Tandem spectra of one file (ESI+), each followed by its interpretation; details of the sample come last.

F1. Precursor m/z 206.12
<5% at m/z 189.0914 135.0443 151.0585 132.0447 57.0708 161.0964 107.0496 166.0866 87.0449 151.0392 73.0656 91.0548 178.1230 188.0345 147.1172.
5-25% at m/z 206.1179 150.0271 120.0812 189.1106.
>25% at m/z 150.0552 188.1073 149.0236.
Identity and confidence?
No confident formula. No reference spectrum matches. Observed at 2357 s.

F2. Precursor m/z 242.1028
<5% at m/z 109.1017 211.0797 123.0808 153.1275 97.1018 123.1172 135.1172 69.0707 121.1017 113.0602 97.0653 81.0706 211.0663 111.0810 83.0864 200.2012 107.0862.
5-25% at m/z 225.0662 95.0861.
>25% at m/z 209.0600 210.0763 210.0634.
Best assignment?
Small ions: 95.0861 C7H11+. No confident formula. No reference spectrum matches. Observed at 2348 s.

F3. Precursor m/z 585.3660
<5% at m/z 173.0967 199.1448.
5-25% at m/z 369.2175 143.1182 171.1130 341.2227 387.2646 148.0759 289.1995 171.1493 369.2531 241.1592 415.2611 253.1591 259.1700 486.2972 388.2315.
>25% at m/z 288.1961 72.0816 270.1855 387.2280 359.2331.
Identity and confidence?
Small ions: 171.1493 C9H19N2O+, 171.1130 C8H15N2O2+, 143.1182 C7H15N2O+. No confident formula. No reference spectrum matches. Observed at 2359 s.

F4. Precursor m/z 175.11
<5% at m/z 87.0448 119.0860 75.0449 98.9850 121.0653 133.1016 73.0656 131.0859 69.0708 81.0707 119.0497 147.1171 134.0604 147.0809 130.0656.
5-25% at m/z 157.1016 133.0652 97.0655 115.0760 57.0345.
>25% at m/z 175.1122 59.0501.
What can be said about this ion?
Small ions: 119.0860 C9H11+, 115.0760 C6H11O2+. No confident formula. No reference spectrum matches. Observed at 2353 s.

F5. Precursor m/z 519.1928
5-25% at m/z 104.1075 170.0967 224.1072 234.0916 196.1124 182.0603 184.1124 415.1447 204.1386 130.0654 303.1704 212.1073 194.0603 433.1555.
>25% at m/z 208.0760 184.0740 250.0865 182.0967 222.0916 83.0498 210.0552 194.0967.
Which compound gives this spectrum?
Reads as calcium adduct ion (CaC17H38N3O10Cl+). Observed at 2356 s.

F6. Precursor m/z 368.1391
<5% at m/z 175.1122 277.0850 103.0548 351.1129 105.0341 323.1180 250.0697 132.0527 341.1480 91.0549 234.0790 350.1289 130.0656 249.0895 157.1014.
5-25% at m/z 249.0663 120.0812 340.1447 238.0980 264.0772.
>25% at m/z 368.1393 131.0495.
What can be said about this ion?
Small ions: 120.0812 C8H10N+, 103.0548 C8H7+. No confident formula. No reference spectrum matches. Observed at 2359 s.

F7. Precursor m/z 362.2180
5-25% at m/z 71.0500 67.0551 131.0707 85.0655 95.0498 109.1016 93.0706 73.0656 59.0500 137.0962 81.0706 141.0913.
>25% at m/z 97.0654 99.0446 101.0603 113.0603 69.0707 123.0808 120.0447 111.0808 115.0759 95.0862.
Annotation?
Small ions: 141.0913 C8H13O2+, 137.0962 C9H13O+, 131.0707 C6H11O3+, 123.0808 C8H11O+, 115.0759 C6H11O2+, 113.0603 C6H9O2+, 111.0808 C7H11O+, 109.1016 C8H13+, 101.0603 C5H9O2+, 99.0446 C5H7O2+, 97.0654 C6H9O+, 95.0862 C7H11+, 95.0498 C6H7O+, 93.0706 C7H9+. No confident formula. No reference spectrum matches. Observed at 2352 s.

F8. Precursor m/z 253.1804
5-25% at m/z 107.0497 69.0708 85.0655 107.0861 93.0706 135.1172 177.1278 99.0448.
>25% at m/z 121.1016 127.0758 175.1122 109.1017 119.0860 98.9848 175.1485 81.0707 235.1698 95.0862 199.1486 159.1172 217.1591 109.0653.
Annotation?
Small ions: 135.1172 C10H15+, 127.0758 C7H11O2+, 121.1016 C9H13+, 119.0860 C9H11+, 109.1017 C8H13+, 109.0653 C7H9O+, 107.0861 C8H11+, 107.0497 C7H7O+, 95.0862 C7H11+, 93.0706 C7H9+. No confident formula. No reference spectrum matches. Observed at 2359 s.

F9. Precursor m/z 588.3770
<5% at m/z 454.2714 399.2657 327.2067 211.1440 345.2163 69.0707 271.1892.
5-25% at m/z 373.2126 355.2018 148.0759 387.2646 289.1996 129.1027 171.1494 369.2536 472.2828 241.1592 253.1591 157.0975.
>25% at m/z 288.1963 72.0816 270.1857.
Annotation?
Small ions: 171.1494 C9H19N2O+, 157.0975 C7H13N2O2+, 129.1027 C6H13N2O+. No confident formula. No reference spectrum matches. Observed at 2358 s.

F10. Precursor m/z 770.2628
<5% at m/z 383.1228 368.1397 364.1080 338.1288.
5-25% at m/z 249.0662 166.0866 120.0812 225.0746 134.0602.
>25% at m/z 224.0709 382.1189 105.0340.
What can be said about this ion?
Small ions: 166.0866 C9H12NO2+, 120.0812 C8H10N+. No confident formula. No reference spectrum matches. Observed at 2355 s.

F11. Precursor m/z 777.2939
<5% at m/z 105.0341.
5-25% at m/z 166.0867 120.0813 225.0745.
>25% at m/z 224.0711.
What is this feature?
Small ions: 166.0867 C9H12NO2+, 120.0813 C8H10N+. No confident formula. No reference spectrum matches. Observed at 2356 s.

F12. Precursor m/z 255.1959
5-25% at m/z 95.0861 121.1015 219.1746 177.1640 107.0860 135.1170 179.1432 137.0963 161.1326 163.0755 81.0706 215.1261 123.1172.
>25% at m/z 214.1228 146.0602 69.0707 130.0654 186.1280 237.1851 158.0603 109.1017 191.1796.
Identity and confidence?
Small ions: 137.0963 C9H13O+, 135.1170 C10H15+, 123.1172 C9H15+, 121.1015 C9H13+, 109.1017 C8H13+, 107.0860 C8H11+, 95.0861 C7H11+. No confident formula. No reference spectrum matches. Observed at 2354 s.

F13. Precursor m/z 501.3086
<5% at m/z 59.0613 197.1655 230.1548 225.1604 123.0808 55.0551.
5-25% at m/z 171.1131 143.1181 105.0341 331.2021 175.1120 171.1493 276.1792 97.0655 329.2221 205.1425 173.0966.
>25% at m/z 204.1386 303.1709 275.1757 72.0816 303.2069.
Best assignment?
Small ions: 171.1493 C9H19N2O+, 171.1131 C8H15N2O2+, 143.1181 C7H15N2O+, 97.0655 C6H9O+. No confident formula. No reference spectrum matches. Observed at 2349 s.

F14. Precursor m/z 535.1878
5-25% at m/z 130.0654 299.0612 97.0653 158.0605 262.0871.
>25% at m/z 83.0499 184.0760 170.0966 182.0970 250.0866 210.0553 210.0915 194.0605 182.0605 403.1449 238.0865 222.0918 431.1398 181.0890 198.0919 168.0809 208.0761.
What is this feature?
Small ions: 170.0966 C12H12N+, 130.0654 C9H8N+, 97.0653 C6H9O+. No confident formula. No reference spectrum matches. Observed at 2349 s.

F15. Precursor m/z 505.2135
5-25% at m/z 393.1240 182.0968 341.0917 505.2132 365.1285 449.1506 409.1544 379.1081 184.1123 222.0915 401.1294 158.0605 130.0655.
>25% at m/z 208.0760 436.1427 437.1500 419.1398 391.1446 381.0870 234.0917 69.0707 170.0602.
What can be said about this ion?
Small ions: 130.0655 C9H8N+. No confident formula. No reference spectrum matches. Observed at 2356 s.

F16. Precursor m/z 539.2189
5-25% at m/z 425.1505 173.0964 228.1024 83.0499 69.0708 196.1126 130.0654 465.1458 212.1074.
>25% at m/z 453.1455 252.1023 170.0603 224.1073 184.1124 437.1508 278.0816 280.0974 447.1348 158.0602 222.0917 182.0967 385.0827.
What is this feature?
Small ions: 130.0654 C9H8N+. No confident formula. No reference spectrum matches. Observed at 2351 s.

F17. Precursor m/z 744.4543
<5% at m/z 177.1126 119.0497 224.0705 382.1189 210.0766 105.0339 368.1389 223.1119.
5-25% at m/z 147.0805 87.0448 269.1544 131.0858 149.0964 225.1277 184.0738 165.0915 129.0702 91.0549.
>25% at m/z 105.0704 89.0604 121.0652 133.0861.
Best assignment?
Small ions: 165.0915 C10H13O2+, 149.0964 C10H13O+, 147.0805 C10H11O+, 133.0861 C6H13O3+, 131.0858 C10H11+, 129.0702 C10H9+, 121.0652 C8H9O+, 105.0704 C8H9+. No confident formula. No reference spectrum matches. Observed at 2349 s.

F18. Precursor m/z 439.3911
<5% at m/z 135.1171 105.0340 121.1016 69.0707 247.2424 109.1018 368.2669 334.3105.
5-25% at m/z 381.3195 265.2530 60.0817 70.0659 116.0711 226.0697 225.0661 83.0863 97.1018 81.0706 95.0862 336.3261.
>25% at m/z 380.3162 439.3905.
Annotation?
Small ions: 116.0711 C5H10NO2+, 97.1018 C7H13+, 95.0862 C7H11+. No confident formula. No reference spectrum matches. Observed at 2355 s.

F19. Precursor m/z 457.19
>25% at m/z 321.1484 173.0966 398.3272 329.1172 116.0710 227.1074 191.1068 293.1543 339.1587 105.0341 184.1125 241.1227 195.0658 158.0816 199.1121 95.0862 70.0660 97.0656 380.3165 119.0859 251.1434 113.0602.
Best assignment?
Small ions: 158.0816 C7H12NO3+, 119.0859 C9H11+, 116.0710 C5H10NO2+, 113.0602 C6H9O2+, 95.0862 C7H11+. No confident formula. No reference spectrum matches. Observed at 2354 s.

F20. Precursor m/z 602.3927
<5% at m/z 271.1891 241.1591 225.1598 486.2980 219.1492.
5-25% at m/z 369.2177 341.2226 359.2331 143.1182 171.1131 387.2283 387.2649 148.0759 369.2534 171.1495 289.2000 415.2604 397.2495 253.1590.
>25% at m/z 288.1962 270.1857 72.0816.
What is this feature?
Small ions: 171.1495 C9H19N2O+, 171.1131 C8H15N2O2+, 143.1182 C7H15N2O+. No confident formula. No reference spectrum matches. Observed at 2358 s.

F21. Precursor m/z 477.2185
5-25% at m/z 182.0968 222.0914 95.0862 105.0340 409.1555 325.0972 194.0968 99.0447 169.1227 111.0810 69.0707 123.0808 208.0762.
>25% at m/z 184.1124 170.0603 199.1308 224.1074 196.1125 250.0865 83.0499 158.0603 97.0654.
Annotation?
Small ions: 169.1227 C10H17O2+, 123.0808 C8H11O+, 111.0810 C7H11O+, 99.0447 C5H7O2+, 97.0654 C6H9O+, 95.0862 C7H11+. No confident formula. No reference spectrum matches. Observed at 2350 s.

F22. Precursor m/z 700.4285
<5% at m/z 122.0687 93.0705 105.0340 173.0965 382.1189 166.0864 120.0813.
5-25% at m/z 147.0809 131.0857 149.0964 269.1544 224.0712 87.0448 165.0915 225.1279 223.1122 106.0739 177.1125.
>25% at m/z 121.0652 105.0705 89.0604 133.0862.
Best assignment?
Small ions: 165.0915 C10H13O2+, 149.0964 C10H13O+, 133.0862 C6H13O3+, 131.0857 C10H11+, 121.0652 C8H9O+, 105.0705 C8H9+. No confident formula. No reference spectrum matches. Observed at 2357 s.

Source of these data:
Sample origin: Aspergillus terreus
Instrument: Q Exactive
Project: FAC-MS A terreus
Repository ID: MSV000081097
